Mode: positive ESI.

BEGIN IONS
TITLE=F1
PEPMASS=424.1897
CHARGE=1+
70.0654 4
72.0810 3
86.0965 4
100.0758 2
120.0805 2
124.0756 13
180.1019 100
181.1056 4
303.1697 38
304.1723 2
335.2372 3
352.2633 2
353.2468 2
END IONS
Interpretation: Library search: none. Formula candidates: C20H30N3O5S+ (score 0.27, explains 83%). Observed at 3.2 min.

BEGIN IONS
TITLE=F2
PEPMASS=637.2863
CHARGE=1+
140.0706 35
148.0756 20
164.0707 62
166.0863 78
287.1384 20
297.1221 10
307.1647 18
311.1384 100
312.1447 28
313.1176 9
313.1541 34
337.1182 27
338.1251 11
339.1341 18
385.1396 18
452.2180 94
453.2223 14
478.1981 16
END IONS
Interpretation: Tentative composition C33H41N4O9+. Observed at 3.1 min.
Fragment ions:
  m/z 478.1981 C26H28N3O6+
  m/z 452.2180 C25H30N3O5+
  m/z 385.1396 C20H21N2O6+
  m/z 339.1341 C19H19N2O4+
  m/z 338.1251 C16H20NO7+
  m/z 337.1182 C19H17N2O4+
  m/z 313.1541 C18H21N2O3+
  m/z 313.1176 C17H17N2O4+
  m/z 311.1384 C18H19N2O3+
  m/z 307.1647 C16H23N2O4+
  m/z 297.1221 C17H17N2O3+
  m/z 287.1384 C16H19N2O3+
  m/z 166.0863 C9H12NO2+
  m/z 164.0707 C9H10NO2+
  m/z 148.0756 C9H10NO+
  m/z 140.0706 C7H10NO2+

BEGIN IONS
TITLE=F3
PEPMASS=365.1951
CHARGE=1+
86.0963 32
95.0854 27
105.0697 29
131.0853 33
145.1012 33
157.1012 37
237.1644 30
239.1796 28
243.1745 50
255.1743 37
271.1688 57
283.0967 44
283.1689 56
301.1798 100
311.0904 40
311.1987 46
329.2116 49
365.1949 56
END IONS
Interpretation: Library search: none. No formula scored well. Losses from the precursor: CH2O2 + H2O to 301.1798. By mass alone: 157.1012 C12H13+, 145.1012 C11H13+, 131.0853 C10H11+, 105.0697 C8H9+, 95.0854 C7H11+, 86.0963 C5H12N+. Commonly read as 86.0963 (leucine or isoleucine immonium), though other structures fit. Observed at 3.2 min.

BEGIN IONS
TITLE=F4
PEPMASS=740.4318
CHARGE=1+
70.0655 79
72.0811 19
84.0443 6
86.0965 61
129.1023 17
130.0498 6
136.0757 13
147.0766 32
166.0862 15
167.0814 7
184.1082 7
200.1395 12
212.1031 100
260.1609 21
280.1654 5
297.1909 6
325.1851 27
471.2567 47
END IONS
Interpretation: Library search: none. No formula scored well. By mass alone: 147.0766 C5H11N2O3+, 130.0498 C5H8NO3+, 86.0965 C5H12N+, 84.0443 C4H6NO+, 72.0811 C4H10N+, 70.0655 C4H8N+. Commonly read as 86.0965 (leucine or isoleucine immonium), 70.0655 (proline immonium), though other structures fit. Observed at 3.1 min.

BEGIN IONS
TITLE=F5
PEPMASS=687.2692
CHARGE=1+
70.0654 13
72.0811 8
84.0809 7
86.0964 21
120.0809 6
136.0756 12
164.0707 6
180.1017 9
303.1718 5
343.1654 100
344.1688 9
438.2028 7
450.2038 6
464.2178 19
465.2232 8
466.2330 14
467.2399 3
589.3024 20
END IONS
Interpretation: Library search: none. No formula scored well. By mass alone: 120.0809 C8H10N+, 86.0964 C5H12N+, 84.0809 C5H10N+, 72.0811 C4H10N+, 70.0654 C4H8N+. Commonly read as 86.0964 (leucine or isoleucine immonium), though other structures fit. Observed at 3.2 min.

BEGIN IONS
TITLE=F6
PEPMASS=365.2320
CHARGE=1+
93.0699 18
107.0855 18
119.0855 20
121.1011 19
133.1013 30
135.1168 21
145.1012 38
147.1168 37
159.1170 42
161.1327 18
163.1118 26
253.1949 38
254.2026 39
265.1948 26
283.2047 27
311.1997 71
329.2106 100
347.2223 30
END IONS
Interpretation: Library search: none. No formula scored well. Losses from the precursor: H2O to 347.2223, 2 H2O to 329.2106, 3 H2O to 311.1997. By mass alone: 161.1327 C12H17+, 159.1170 C12H15+, 147.1168 C11H15+, 145.1012 C11H13+, 135.1168 C10H15+, 133.1013 C10H13+, 121.1011 C9H13+, 119.0855 C9H11+, 107.0855 C8H11+, 93.0699 C7H9+. Observed at 3.1 min.

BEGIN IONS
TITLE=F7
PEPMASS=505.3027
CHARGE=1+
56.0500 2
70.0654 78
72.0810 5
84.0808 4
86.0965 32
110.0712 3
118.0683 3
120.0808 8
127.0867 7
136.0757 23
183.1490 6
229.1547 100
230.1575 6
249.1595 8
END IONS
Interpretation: [M+H]+ of C26H40N4O6; a weak lead is CCC(C)C(NC(=O)C1CCCN1C(=O)C(NC(=O)C(N)Cc1ccc(O)cc1)C(C)CC)C(=O)O or something close to it. Observed at 3.1 min.
Fragment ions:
  m/z 249.1595 C14H21N2O2+
  m/z 229.1547 C11H21N2O3+
  m/z 183.1490 C10H19N2O+
  m/z 136.0757 C8H10NO+
  m/z 127.0867 C6H11N2O+
  m/z 120.0808 C8H10N+
  m/z 86.0965 C5H12N+
  m/z 84.0808 C5H10N+
  m/z 72.0810 C4H10N+
  m/z 70.0654 C4H8N+

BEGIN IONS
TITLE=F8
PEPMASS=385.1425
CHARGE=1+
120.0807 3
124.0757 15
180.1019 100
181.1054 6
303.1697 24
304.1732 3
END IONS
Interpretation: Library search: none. Formula candidates: C17H25N2O6S+ (score 0.58, explains 94%). The first would be C17H24N2O6S as [M+H]+. Assuming C17H25N2O6S+: fragment formulas: 303.1697 C17H23N2O3+, 180.1019 C10H14NO2+, 124.0757 C7H10NO+. Observed at 3.2 min.

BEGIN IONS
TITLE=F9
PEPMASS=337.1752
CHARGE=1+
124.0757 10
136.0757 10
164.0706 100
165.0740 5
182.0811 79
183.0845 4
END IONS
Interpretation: Tentative composition C20H26NaO3+. Another ion of the same compound would help confirm this. Much of the strong signal is not assigned to this ion. Observed at 3.1 min.

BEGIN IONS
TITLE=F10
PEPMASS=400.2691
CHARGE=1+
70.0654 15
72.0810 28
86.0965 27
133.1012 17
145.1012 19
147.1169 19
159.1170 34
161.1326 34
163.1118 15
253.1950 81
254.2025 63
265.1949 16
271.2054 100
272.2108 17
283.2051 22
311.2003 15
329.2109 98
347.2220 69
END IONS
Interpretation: Tentative composition C21H38NO6+. Observed at 3.0 min.
Fragment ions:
  m/z 347.2220 C21H31O4+
  m/z 329.2109 C21H29O3+
  m/z 311.2003 C21H27O2+
  m/z 283.2051 C20H27O+
  m/z 271.2054 C19H27O+
  m/z 265.1949 C20H25+
  m/z 254.2025 C19H26+•
  m/z 253.1950 C19H25+
  m/z 163.1118 C11H15O+
  m/z 161.1326 C12H17+
  m/z 159.1170 C12H15+
  m/z 147.1169 C11H15+
  m/z 145.1012 C11H13+
  m/z 133.1012 C10H13+

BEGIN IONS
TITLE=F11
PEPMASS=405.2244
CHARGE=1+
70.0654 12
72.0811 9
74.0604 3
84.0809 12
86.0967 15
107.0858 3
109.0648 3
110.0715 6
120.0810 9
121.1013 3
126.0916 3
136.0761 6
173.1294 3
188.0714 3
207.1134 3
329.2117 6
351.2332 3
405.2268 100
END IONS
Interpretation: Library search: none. No formula scored well. By mass alone: 136.0761 C8H10NO+, 126.0916 C7H12NO+, 121.1013 C9H13+, 120.0810 C8H10N+, 107.0858 C8H11+, 86.0967 C5H12N+, 84.0809 C5H10N+, 74.0604 C3H8NO+, 72.0811 C4H10N+, 70.0654 C4H8N+. Commonly read as 136.0761 (tyrosine immonium), 120.0810 (phenylalanine immonium), 86.0967 (leucine or isoleucine immonium), though other structures fit. Observed at 3.1 min.

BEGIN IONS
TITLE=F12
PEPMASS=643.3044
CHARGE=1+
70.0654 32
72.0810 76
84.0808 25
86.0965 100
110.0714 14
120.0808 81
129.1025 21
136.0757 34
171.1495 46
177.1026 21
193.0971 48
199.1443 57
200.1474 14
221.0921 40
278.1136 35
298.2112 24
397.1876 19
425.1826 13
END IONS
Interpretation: Likely formula C31H42N6O9 ([M+H]+, ion C31H43N6O9+). This scan alone may not settle the call. Observed at 3.1 min.
Fragment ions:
  m/z 278.1136 C13H16N3O4+
  m/z 221.0921 C11H13N2O3+
  m/z 199.1443 C10H19N2O2+
  m/z 193.0971 C10H13N2O2+
  m/z 177.1026 C10H13N2O+
  m/z 171.1495 C9H19N2O+
  m/z 136.0757 C8H10NO+
  m/z 129.1025 C6H13N2O+
  m/z 120.0808 C8H10N+
  m/z 110.0714 C5H8N3+
  m/z 86.0965 C5H12N+
  m/z 84.0808 C5H10N+
  m/z 72.0810 C4H10N+
  m/z 70.0654 C4H8N+

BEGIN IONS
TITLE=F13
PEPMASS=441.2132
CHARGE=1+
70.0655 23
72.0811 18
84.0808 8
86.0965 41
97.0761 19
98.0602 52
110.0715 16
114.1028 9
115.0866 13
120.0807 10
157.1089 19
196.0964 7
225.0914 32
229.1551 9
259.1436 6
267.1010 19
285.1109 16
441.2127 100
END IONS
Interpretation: Likely formula C23H28N4O5 ([M+H]+, ion C23H29N4O5+). Observed at 3.0 min.
Ranked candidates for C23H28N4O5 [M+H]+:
  N=C(N)NCCCCNC(=O)C1c2cc(CCC(=O)O)ccc2OC1c1ccc(O)cc1 (in silico), p=0.13
  N=C(N)NCCCCNC(=O)C1C(c2ccc(O)cc2)C(C(=O)O)C1c1ccc(O)cc1 (in silico), p=0.03
  none of these, p=0.84
Fragment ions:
  m/z 441.2127 precursor
  m/z 267.1010 C17H15O3+
  m/z 259.1436 C15H19N2O2+
  m/z 229.1551 C11H21N2O3+
  m/z 225.0914 C15H13O2+
  m/z 196.0964 C10H14NO3+
  m/z 157.1089 C6H13N4O+
  m/z 120.0807 C8H10N+
  m/z 115.0866 C5H11N2O+
  m/z 114.1028 C5H12N3+
  m/z 110.0715 C5H8N3+
  m/z 98.0602 C5H8NO+
  m/z 97.0761 C5H9N2+
  m/z 86.0965 C5H12N+
  m/z 84.0808 C5H10N+
  m/z 72.0811 C4H10N+
  m/z 70.0655 C4H8N+

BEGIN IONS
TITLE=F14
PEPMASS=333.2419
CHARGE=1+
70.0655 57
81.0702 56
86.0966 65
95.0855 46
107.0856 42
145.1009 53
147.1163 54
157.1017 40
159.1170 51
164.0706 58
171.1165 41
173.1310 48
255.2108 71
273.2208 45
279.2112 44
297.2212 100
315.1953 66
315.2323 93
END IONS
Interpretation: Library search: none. No formula scored well. Losses from the precursor: H2O to 315.2323, 2 H2O to 297.2212, 3 H2O to 279.2112, C2H4O2 to 273.2208. By mass alone: 171.1165 C13H15+, 159.1170 C12H15+, 157.1017 C12H13+, 147.1163 C11H15+, 145.1009 C11H13+, 107.0856 C8H11+, 95.0855 C7H11+, 86.0966 C5H12N+, 81.0702 C6H9+, 70.0655 C4H8N+. Commonly read as 86.0966 (leucine or isoleucine immonium), 70.0655 (proline immonium), though other structures fit. Observed at 3.0 min.

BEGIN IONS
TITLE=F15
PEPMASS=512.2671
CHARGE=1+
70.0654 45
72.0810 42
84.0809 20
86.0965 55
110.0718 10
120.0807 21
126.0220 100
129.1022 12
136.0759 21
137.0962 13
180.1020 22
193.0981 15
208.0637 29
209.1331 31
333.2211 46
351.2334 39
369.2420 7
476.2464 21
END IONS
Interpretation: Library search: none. No formula scored well. Losses from the precursor: 2 H2O to 476.2464. By mass alone: 137.0962 C9H13O+, 136.0759 C8H10NO+, 120.0807 C8H10N+, 86.0965 C5H12N+, 84.0809 C5H10N+, 72.0810 C4H10N+, 70.0654 C4H8N+. Commonly read as 136.0759 (tyrosine immonium), 120.0807 (phenylalanine immonium), 86.0965 (leucine or isoleucine immonium), though other structures fit. Observed at 3.1 min.

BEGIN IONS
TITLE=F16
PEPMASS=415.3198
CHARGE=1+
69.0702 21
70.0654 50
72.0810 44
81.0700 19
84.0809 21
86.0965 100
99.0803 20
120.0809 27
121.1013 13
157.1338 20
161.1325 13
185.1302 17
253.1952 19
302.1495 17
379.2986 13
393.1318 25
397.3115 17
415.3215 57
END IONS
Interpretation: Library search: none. No formula scored well. Losses from the precursor: 2 H2O to 379.2986. By mass alone: 161.1325 C12H17+, 157.1338 C8H17N2O+, 121.1013 C9H13+, 120.0809 C8H10N+, 86.0965 C5H12N+, 84.0809 C5H10N+, 81.0700 C6H9+, 72.0810 C4H10N+, 70.0654 C4H8N+, 69.0702 C5H9+. Commonly read as 120.0809 (phenylalanine immonium), 86.0965 (leucine or isoleucine immonium), 84.0809 (lysine or pipecolate immonium), though other structures fit. Observed at 3.1 min.

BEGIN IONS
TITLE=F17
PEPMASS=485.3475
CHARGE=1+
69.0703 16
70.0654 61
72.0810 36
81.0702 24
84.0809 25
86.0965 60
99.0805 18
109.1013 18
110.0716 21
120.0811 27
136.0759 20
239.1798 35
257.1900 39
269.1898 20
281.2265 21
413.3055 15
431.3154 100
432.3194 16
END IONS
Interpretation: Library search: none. No formula scored well. Losses from the precursor: 3 H2O to 431.3154. By mass alone: 136.0759 C8H10NO+, 120.0811 C8H10N+, 109.1013 C8H13+, 86.0965 C5H12N+, 84.0809 C5H10N+, 81.0702 C6H9+, 72.0810 C4H10N+, 70.0654 C4H8N+, 69.0703 C5H9+. Commonly read as 136.0759 (tyrosine immonium), 120.0811 (phenylalanine immonium), 86.0965 (leucine or isoleucine immonium), though other structures fit. Observed at 3.1 min.

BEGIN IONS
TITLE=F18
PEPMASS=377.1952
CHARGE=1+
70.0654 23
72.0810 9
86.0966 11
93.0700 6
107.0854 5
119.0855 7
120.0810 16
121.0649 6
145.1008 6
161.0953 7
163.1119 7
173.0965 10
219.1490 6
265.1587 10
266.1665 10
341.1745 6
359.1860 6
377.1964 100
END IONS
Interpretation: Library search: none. No formula scored well. Losses from the precursor: H2O to 359.1860, 2 H2O to 341.1745. By mass alone: 163.1119 C11H15O+, 145.1008 C11H13+, 121.0649 C8H9O+, 120.0810 C8H10N+, 119.0855 C9H11+, 107.0854 C8H11+, 93.0700 C7H9+, 86.0966 C5H12N+, 72.0810 C4H10N+, 70.0654 C4H8N+. Commonly read as 120.0810 (phenylalanine immonium), 86.0966 (leucine or isoleucine immonium), 70.0654 (proline immonium), though other structures fit. Observed at 3.2 min.

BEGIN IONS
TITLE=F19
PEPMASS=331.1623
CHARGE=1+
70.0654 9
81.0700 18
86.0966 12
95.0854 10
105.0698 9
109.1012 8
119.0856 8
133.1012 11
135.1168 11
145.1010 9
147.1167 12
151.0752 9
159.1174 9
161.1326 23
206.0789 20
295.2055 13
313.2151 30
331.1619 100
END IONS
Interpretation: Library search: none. No formula scored well. By mass alone: 161.1326 C12H17+, 159.1174 C12H15+, 147.1167 C11H15+, 145.1010 C11H13+, 135.1168 C10H15+, 133.1012 C10H13+, 119.0856 C9H11+, 109.1012 C8H13+, 105.0698 C8H9+, 95.0854 C7H11+, 86.0966 C5H12N+, 81.0700 C6H9+, 70.0654 C4H8N+. Commonly read as 86.0966 (leucine or isoleucine immonium), 70.0654 (proline immonium), though other structures fit. Observed at 3.3 min.

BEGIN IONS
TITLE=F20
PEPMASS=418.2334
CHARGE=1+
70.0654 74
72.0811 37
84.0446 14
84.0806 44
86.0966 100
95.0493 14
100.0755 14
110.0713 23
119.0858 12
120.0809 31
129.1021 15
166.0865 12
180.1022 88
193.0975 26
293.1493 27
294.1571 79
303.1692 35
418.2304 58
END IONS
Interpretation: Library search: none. Formula candidates: C22H32N3O5+ (score 0.40, explains 100%). By mass alone: 120.0809 C8H10N+, 119.0858 C9H11+, 110.0713 C5H8N3+, 95.0493 C6H7O+, 86.0966 C5H12N+, 84.0806 C5H10N+, 84.0446 C4H6NO+, 72.0811 C4H10N+, 70.0654 C4H8N+. Commonly read as 120.0809 (phenylalanine immonium), 110.0713 (histidine immonium), 86.0966 (leucine or isoleucine immonium), though other structures fit. Observed at 3.2 min.

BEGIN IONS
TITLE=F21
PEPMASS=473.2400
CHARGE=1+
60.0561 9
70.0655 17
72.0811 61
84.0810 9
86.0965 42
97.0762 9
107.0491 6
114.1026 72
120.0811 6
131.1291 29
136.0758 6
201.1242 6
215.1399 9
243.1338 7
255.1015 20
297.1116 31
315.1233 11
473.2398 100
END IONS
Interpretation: Likely formula C24H32N4O6 ([M+H]+, ion C24H33N4O6+). This scan alone may not settle the call. Observed at 3.1 min.
Fragment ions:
  m/z 473.2398 precursor
  m/z 315.1233 C18H19O5+
  m/z 297.1116 C18H17O4+
  m/z 255.1015 C16H15O3+
  m/z 243.1338 C11H19N2O4+
  m/z 215.1399 C10H19N2O3+
  m/z 201.1242 C9H17N2O3+
  m/z 136.0758 C8H10NO+
  m/z 131.1291 C5H15N4+
  m/z 120.0811 C8H10N+
  m/z 114.1026 C5H12N3+
  m/z 107.0491 C7H7O+
  m/z 97.0762 C5H9N2+
  m/z 86.0965 C5H12N+
  m/z 84.0810 C5H10N+
  m/z 72.0811 C4H10N+
  m/z 70.0655 C4H8N+

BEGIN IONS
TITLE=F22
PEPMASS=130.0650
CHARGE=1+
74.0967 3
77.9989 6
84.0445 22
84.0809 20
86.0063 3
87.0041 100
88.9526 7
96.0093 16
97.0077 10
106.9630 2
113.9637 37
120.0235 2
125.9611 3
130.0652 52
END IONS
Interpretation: Tentative composition C9H8N+. Another ion of the same compound would help confirm this. Much of the strong signal is not assigned to this ion. Observed at 3.1 min.

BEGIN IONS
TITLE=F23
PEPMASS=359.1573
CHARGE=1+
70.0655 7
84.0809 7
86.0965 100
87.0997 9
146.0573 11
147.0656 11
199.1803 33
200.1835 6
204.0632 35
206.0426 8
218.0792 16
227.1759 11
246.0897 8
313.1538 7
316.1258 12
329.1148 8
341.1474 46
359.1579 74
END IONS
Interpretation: Tentative composition C17H24N2NaO5+. This scan alone may not settle the call. Observed at 3.1 min.
Fragment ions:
  m/z 359.1579 precursor
  m/z 341.1474 C17H22N2NaO4+
  m/z 313.1538 C16H22N2NaO3+
  m/z 218.0792 C10H13NNaO3+
  m/z 206.0426 C8H9NNaO4+
  m/z 204.0632 C9H11NNaO3+
  m/z 147.0656 C6H11O4+
  m/z 146.0573 C7H9NNaO+
  m/z 86.0965 C5H12N+
  m/z 84.0809 C5H10N+
  m/z 70.0655 C4H8N+

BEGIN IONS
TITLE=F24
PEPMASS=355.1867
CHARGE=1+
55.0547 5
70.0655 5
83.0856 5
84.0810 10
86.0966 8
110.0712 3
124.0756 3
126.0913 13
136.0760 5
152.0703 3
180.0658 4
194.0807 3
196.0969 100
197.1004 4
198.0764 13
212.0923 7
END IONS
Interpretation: Tentative composition C20H28NaO4+. Another ion of the same compound would help confirm this. Much of the strong signal is not assigned to this ion. Observed at 3.1 min.

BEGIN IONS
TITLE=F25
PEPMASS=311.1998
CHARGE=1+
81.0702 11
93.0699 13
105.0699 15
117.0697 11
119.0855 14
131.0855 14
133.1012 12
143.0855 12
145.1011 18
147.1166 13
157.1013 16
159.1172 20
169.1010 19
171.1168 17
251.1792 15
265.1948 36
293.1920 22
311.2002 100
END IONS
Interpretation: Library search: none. No formula scored well. Losses from the precursor: CH2O2 to 265.1948, C2H4O2 to 251.1792. By mass alone: 171.1168 C13H15+, 169.1010 C13H13+, 159.1172 C12H15+, 157.1013 C12H13+, 147.1166 C11H15+, 145.1011 C11H13+, 143.0855 C11H11+, 133.1012 C10H13+, 131.0855 C10H11+, 119.0855 C9H11+, 117.0697 C9H9+, 105.0699 C8H9+, 93.0699 C7H9+, 81.0702 C6H9+. Observed at 3.1 min.
